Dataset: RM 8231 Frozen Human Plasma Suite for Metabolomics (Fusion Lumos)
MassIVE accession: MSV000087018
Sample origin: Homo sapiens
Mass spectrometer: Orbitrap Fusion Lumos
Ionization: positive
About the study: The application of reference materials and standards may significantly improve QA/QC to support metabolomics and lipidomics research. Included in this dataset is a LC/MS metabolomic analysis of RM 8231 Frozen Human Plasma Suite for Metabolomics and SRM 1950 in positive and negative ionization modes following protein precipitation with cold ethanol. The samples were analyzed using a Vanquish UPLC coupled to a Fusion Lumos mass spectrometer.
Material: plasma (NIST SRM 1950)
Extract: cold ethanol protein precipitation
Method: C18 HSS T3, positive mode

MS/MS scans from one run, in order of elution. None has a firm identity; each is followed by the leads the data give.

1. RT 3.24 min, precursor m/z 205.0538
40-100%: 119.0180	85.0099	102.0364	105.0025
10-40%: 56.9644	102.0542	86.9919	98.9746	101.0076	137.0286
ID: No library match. No formula scored well.

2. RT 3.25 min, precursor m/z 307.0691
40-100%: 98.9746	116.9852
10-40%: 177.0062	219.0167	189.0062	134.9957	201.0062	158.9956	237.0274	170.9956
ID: Probably not a sample metabolite as such: calcium adduct ion, CaC10H19O8+.

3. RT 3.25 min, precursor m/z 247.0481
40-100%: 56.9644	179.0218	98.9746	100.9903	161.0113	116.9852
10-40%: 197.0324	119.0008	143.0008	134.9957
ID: Probably not a sample metabolite as such: calcium adduct ion, CaC8H15O6+.
